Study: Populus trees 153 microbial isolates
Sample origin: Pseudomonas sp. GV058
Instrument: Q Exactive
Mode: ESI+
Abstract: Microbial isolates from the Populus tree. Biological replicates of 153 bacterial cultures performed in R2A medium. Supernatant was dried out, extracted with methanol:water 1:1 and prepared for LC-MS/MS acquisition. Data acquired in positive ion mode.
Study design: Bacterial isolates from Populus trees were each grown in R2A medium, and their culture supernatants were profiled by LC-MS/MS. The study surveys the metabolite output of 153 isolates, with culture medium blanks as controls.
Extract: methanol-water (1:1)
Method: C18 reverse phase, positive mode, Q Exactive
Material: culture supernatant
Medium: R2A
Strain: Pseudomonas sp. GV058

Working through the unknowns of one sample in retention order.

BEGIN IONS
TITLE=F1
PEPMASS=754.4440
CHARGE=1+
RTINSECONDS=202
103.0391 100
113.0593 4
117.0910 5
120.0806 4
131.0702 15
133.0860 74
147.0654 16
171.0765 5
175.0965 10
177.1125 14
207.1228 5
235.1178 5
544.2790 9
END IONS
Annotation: Likely formula C32H64O18 ([M+NH4]+, ion C32H68NO18+). Estimated probability 0.86.
Fragment ions: 235.1178 C10H19O6+; 207.1228 C9H19O5+; 177.1125 C8H17O4+; 175.0965 C8H15O4+; 147.0654 C6H11O4+; 133.0860 C6H13O3+; 131.0702 C6H11O3+; 117.0910 C6H13O2+; 113.0593 C6H9O2+; 103.0391 C4H7O3+

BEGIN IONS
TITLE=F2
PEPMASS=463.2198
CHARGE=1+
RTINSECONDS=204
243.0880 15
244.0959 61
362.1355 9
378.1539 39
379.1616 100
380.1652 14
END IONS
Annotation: Formula: undetermined. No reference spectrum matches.

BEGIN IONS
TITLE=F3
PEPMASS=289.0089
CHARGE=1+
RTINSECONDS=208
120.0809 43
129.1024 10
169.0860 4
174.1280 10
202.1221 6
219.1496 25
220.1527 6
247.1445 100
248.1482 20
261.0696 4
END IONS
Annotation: Formula: undetermined. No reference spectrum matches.

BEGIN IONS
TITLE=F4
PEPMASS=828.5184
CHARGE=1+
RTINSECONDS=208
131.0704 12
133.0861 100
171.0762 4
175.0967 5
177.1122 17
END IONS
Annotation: [M+NH4]+ of C36H74O19; best candidate, uncertain: OCCOCCOCCOCCOCCOCCOCCOCCOCCOCCOCCOCCOCCOCCOCCOCCOCCOCCO. A better scan would help confirm this. Estimated probability 0.66.
Ranked candidates for C36H74O19 [M+NH4]+: OCCOCCOCCOCCOCCOCCOCCOCCOCCOCCOCCOCCOCCOCCOCCOCCOCCOCCO 0.66; other 0.34
Fragment ions: 177.1122 C8H17O4+; 175.0967 C8H15O4+; 133.0861 C6H13O3+; 131.0704 C6H11O3+

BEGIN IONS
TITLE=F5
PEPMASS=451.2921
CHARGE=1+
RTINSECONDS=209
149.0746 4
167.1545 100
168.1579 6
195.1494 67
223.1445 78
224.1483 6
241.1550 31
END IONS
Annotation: Tentative composition C23H39N4O5+. Estimated probability 0.73.
Fragment ions: 241.1550 C12H21N2O3+; 223.1445 C12H19N2O2+; 195.1494 C11H19N2O+; 167.1545 C10H19N2+

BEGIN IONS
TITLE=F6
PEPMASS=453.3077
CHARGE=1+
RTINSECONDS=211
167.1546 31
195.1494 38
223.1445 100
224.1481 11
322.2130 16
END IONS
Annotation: Tentative composition C23H41N4O5+. Estimated probability 0.55.
Fragment ions: 322.2130 C17H28N3O3+ loss of C6H13NO2; 223.1445 C12H19N2O2+; 195.1494 C11H19N2O+; 167.1546 C10H19N2+

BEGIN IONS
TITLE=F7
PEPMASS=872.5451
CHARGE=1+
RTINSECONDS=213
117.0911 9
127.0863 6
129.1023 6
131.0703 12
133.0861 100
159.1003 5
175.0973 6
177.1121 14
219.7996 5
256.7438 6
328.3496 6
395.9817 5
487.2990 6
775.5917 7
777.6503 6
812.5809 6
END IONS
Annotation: Likely formula C38H78O20 ([M+NH4]+, ion C38H82NO20+). Class: Organooxygen compounds. Estimated probability 0.86.
Ranked candidates for C38H78O20 [M+NH4]+: OCCOCCOCCOCCOCCOCCOCCOCCOCCOCCOCCOCCOCCOCCOCCOCCOCCOCCOCCO 0.47; other 0.53
Fragment ions: 177.1121 C8H17O4+; 175.0973 C8H15O4+; 133.0861 C6H13O3+; 131.0703 C6H11O3+; 117.0911 C6H13O2+

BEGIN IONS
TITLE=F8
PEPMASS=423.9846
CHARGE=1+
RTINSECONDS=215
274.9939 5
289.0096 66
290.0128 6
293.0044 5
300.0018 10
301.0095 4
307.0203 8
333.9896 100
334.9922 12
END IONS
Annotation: Formula candidates: C17H15BrNO5S+, score 0.35. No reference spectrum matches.

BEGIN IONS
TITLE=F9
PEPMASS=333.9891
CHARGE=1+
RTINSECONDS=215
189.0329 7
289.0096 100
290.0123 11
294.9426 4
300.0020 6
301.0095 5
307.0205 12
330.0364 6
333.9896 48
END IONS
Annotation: Formula candidates: C15H13BrNOS+, score 0.11. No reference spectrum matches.

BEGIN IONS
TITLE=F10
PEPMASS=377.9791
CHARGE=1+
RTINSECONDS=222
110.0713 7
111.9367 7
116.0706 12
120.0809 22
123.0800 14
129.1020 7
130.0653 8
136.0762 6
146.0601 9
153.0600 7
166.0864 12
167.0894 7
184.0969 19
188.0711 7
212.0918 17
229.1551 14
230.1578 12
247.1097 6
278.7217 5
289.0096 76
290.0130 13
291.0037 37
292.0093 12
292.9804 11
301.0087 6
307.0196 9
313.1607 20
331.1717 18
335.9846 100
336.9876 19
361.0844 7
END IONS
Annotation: Small ions: 136.0762 C8H10NO+, 130.0653 C9H8N+, 120.0809 C8H10N+, 116.0706 C5H10NO2+, 110.0713 C5H8N3+. Possible markers: 120.0809 (phenylalanine immonium). Formula: undetermined. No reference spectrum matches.

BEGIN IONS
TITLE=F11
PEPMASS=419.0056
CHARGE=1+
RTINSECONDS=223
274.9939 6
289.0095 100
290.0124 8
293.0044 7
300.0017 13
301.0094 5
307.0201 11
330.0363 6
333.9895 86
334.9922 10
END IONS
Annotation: Reads as iron adduct ion (FeC17H15O9+). Estimated probability 0.53.

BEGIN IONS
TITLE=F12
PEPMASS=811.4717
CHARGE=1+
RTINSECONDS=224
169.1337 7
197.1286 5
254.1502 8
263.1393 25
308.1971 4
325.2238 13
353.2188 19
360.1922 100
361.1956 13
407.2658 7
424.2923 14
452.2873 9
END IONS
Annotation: Tentative composition C41H63N8O9+. Estimated probability 0.76.
Fragment ions: 308.1971 C16H26N3O3+; 263.1393 C14H19N2O3+; 254.1502 C12H20N3O3+; 197.1286 C10H17N2O2+; 169.1337 C9H17N2O+

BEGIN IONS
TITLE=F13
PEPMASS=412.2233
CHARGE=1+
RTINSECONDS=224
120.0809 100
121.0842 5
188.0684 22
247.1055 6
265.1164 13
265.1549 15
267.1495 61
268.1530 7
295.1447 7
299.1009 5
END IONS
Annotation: Likely Phe-Phe-Val, CC(C)C(NC(=O)C(Cc1ccccc1)NC(=O)C(N)Cc1ccccc1)C(=O)O or a close isomer (C23H29N3O4, [M+H]+). Estimated probability 0.73.
Ranked candidates for C23H29N3O4 [M+H]+: Phe-Phe-Val, CC(C)C(NC(=O)C(Cc1ccccc1)NC(=O)C(N)Cc1ccccc1)C(=O)O 0.73; other 0.27
Fragment ions: 295.1447 C18H19N2O2+ loss of C5H11NO2; 267.1495 C17H19N2O+ loss of C6H11NO3; 265.1549 C14H21N2O3+ loss of C9H9NO; 120.0809 C8H10N+

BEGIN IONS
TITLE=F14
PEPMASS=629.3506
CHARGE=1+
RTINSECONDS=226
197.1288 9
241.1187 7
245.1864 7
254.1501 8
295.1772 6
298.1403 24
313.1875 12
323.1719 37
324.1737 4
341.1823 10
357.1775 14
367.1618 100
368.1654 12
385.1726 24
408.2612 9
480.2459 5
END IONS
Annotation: Tentative composition C28H49N6O10+. Estimated probability 0.65.
Fragment ions: 480.2459 C22H34N5O7+ loss of C6H15NO3; 385.1726 C16H25N4O7+; 357.1775 C15H25N4O6+; 323.1719 C15H23N4O4+; 313.1875 C14H25N4O4+; 298.1403 C13H20N3O5+; 295.1772 C14H23N4O3+; 254.1501 C12H20N3O3+; 245.1864 C12H25N2O3+; 241.1187 C11H17N2O4+; 197.1288 C10H17N2O2+

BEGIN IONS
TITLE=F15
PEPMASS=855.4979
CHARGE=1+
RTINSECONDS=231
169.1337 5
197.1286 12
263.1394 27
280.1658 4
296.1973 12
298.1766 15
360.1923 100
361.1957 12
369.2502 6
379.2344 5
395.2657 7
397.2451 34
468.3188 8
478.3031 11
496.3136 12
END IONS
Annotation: Tentatively CC(C)C(NC(=O)C(NC(=O)C1CCCN1C(=O)C(N)C(C)O)C(C)C)C(=O)NC(C(=O)N1CCCC1C(=O)N1CCCC1C(=O)NC(Cc1ccccc1)C(=O)O)C(C)C or a related isomer (C43H66N8O10, [M+H]+). Class: Polypeptides. Estimated probability 0.63.
Ranked candidates for C43H66N8O10 [M+H]+: CC(C)C(NC(=O)C(NC(=O)C1CCCN1C(=O)C(N)C(C)O)C(C)C)C(=O)NC(C(=O)N1CCCC1C(=O)N1CCCC1C(=O)NC(Cc1ccccc1)C(=O)O)C(C)C 0.63; other 0.37
Fragment ions: 296.1973 C15H26N3O3+; 280.1658 C14H22N3O3+; 263.1394 C14H19N2O3+; 197.1286 C10H17N2O2+; 169.1337 C9H17N2O+
